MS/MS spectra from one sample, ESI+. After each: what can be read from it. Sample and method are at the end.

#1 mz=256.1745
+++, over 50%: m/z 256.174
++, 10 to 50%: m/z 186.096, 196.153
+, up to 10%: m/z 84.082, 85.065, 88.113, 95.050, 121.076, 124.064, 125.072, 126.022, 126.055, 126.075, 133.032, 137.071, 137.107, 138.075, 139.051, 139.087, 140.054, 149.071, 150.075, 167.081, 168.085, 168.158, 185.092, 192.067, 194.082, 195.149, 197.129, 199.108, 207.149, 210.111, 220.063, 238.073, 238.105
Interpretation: Best ion formula, uncertain: C13H23N2O3+. What was isolated is the M+1 isotope of that ion. It comes off at 0.6 min.

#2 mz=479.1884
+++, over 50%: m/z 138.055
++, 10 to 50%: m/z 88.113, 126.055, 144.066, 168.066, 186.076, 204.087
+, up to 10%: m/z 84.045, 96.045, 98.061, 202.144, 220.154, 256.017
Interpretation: Fragments: 204.087 C8H14NO5+, 186.076 C8H12NO4+, 168.066 C8H10NO3+, 138.055 C7H8NO2+, 126.055 C6H8NO2+, 88.113 C5H14N+. [M+H-H2O]+ of C19H32N2O13; probably (NAG)(NAM)-None, CC(=O)NC1C(OC2C(CO)OC(O)C(NC(C)=O)C2OC(C)C(=O)O)OC(CO)C(O)C1O or a near isomer. Likely class: Organooxygen compounds. (p = 0.81). It comes off at 0.6 min.
Chance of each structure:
- (NAG)(NAM)-None, CC(=O)NC1C(OC2C(CO)OC(O)C(NC(C)=O)C2OC(C)C(=O)O)OC(CO)C(O)C1O as [M+H-H2O]+ 24%
- (NAG)(anNAM)-None, CC(=O)NC1C(OC2C3COC(O3)C(NC(C)=O)C2OC(C)C(=O)O)OC(CO)C(O)C1O as [M+H]+ 7%
- beta-MurNAc-(1->4)-GlcpNAc, CC(=O)NC1C(O)OC(CO)C(OC2OC(CO)C(O)C(OC(C)C(=O)O)C2NC(C)=O)C1O as [M+H-H2O]+ 7%
- CC(=O)NC1C(OC(=O)C(C)OC2C(O)C(CO)OC(O)C2NC(C)=O)OC(CO)C(O)C1O as [M+H-H2O]+ 3%
- other 59%

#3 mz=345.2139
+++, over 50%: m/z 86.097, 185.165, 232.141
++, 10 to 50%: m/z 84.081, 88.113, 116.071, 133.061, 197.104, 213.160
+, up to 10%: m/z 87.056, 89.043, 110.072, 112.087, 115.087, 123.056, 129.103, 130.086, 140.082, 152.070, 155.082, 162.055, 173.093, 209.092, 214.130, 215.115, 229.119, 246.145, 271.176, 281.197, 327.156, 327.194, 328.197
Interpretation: Best ion formula, uncertain: C15H29N4O5+. (p = 0.55). It comes off at 0.6 min.
Chance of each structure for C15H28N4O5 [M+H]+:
- Leu-Val-Asn, CC(C)CC(N)C(=O)NC(C(=O)NC(CC(N)=O)C(=O)O)C(C)C 22%
- Val-Ile-Asn, CCC(C)C(NC(=O)C(N)C(C)C)C(=O)NC(CC(N)=O)C(=O)O 9%
- Val-Leu-Asn, CC(C)CC(NC(=O)C(N)C(C)C)C(=O)NC(CC(N)=O)C(=O)O 3%
- other 66%

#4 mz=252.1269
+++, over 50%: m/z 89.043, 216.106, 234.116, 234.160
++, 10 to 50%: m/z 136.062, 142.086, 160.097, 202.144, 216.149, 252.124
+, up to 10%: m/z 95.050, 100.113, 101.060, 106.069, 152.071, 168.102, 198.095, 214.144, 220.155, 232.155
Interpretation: Tentative formulas, best first: C10H22NO4S+ (76% of fragment height). Top candidate: [M+H]+ of C10H21NO4S. Under C10H22NO4S+: main product ions: 234.116 C10H20NO3S+, 216.106 C10H18NO2S+, 202.144 C10H20NO3+, 160.097 C7H14NO3+, 142.086 C7H12NO2+, 89.043 C4H9S+. Neutral losses: H2O to 234.116, 2 H2O to 216.106. It comes off at 0.7 min.

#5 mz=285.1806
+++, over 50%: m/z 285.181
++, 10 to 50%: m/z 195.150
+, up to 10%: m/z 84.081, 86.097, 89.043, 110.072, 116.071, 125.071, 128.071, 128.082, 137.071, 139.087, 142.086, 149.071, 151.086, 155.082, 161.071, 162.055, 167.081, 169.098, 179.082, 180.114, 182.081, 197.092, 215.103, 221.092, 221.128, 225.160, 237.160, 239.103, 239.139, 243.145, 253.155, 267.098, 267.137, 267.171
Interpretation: Fragment formulas: 267.171 C14H23N2O3+, 225.160 C12H21N2O2+, 215.103 C9H15N2O4+, 197.092 C9H13N2O3+, 195.150 C11H19N2O+, 137.071 C7H9N2O+. Ion C14H25N2O4+, likely [M+H]+ of C14H24N2O4; structure open. (p = 0.75). It comes off at 0.7 min.

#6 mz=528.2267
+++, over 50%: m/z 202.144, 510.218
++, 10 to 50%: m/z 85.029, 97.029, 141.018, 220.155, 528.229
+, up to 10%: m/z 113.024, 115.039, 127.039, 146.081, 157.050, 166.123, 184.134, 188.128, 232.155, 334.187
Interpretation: Peaks explained: 510.218 C21H36NO13+, 220.155 C10H22NO4+, 202.144 C10H20NO3+, 97.029 C5H5O2+. Ion C21H38NO14+, likely [M+H]+ of C21H37NO14; structure open. (p = 0.76). It comes off at 0.7 min.

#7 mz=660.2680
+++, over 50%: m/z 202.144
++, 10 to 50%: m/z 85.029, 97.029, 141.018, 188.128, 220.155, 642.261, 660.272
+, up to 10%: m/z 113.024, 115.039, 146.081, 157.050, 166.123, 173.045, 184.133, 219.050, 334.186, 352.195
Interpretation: Small ions: 146.081 C6H12NO3+, 115.039 C5H7O3+, 97.029 C5H5O2+, 85.029 C4H5O2+. It comes off at 0.7 min.

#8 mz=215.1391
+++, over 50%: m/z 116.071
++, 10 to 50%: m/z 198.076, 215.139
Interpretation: Ion C10H19N2O3+, likely [M+H]+ of C10H18N2O3; structure open. (p = 0.89). It comes off at 0.8 min.
Chance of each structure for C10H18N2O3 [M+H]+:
- Valylproline, CC(C)C(N)C(=O)N1CCCC1C(=O)O 37%
- other 63%

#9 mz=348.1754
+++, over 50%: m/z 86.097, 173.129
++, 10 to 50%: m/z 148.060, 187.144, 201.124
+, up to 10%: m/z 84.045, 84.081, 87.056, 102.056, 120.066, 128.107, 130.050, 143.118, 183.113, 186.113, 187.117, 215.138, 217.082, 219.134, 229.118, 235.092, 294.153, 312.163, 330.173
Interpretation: Ion C14H26N3O7+, likely [M+H]+ of C14H25N3O7; structure open. (p = 0.98). It comes off at 0.9 min.
Chance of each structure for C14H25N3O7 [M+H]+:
- Leu-Ser-Glu, CC(C)CC(N)C(=O)NC(CO)C(=O)NC(CCC(=O)O)C(=O)O 17%
- other 83%

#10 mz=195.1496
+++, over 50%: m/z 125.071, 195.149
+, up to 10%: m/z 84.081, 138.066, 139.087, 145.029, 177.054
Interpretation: Best ion formula, uncertain: C11H19N2O+. (p = 0.50). It comes off at 0.9 min.

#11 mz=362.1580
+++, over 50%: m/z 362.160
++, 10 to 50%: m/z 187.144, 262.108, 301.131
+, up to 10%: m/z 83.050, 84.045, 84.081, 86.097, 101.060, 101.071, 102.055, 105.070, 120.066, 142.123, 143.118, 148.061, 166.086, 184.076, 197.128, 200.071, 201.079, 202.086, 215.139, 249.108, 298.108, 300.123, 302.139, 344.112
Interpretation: Small ions: 142.123 C8H16NO+, 120.066 C4H10NO3+, 101.071 C4H9N2O+, 101.060 C5H9O2+, 86.097 C5H12N+, 84.081 C5H10N+. It comes off at 0.9 min.

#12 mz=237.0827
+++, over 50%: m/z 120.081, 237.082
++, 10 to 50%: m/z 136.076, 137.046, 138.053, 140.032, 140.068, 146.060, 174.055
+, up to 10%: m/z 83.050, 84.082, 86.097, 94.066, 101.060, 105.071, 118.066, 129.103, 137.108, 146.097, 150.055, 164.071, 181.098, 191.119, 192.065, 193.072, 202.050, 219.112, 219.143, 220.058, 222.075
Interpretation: Small ions: 137.108 C8H13N2+, 137.046 C5H5N4O+, 136.076 C8H10NO+, 120.081 C8H10N+, 94.066 C6H8N+, 84.082 C5H10N+. Commonly read as 136.076 (tyrosine immonium), 120.081 (phenylalanine immonium), though other structures fit. It comes off at 1.0 min.

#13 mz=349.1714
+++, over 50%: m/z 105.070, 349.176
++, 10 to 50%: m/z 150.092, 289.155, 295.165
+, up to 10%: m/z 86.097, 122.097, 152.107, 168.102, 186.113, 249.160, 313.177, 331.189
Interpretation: Small ions: 150.092 C9H12NO+, 105.070 C8H9+. It comes off at 1.1 min.

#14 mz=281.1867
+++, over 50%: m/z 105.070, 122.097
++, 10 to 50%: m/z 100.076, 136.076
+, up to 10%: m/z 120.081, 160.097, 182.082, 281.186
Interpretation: Assigned ions: 136.076 C8H10NO+, 122.097 C8H12N+, 105.070 C8H9+, 100.076 C5H10NO+. Best ion formula, uncertain: C15H25N2O3+. (p = 0.53). It comes off at 1.1 min.

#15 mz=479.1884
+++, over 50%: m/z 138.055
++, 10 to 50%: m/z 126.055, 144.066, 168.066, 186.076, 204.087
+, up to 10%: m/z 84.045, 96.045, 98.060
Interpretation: Peaks explained: 204.087 C8H14NO5+, 186.076 C8H12NO4+, 168.066 C8H10NO3+, 138.055 C7H8NO2+. [M+H-H2O]+ of C19H32N2O13; probably (NAG)(NAM)-None, CC(=O)NC1C(OC2C(CO)OC(O)C(NC(C)=O)C2OC(C)C(=O)O)OC(CO)C(O)C1O or a near isomer. Likely class: Organooxygen compounds. (p = 0.82). It comes off at 1.1 min.
Chance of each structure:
- (NAG)(NAM)-None, CC(=O)NC1C(OC2C(CO)OC(O)C(NC(C)=O)C2OC(C)C(=O)O)OC(CO)C(O)C1O as [M+H-H2O]+ 43%
- (NAG)(anNAM)-None, CC(=O)NC1C(OC2C3COC(O3)C(NC(C)=O)C2OC(C)C(=O)O)OC(CO)C(O)C1O as [M+H]+ 7%
- beta-MurNAc-(1->4)-GlcpNAc, CC(=O)NC1C(O)OC(CO)C(OC2OC(CO)C(O)C(OC(C)C(=O)O)C2NC(C)=O)C1O as [M+H-H2O]+ 7%
- CC(=O)NC1C(OC(=O)C(C)OC2C(O)C(CO)OC(O)C2NC(C)=O)OC(CO)C(O)C1O as [M+H-H2O]+ 3%
- other 40%

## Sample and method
Species: Mus musculus
Acquired on: Q Exactive
Study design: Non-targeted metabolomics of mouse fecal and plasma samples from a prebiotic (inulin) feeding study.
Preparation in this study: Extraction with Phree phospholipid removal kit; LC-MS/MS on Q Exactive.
This injection: material: feces; extract: Phree phospholipid removal kit; treatment: inulin prebiotic
Title: Plasma and Fecal Samples
Tags: metabolomics, plasma
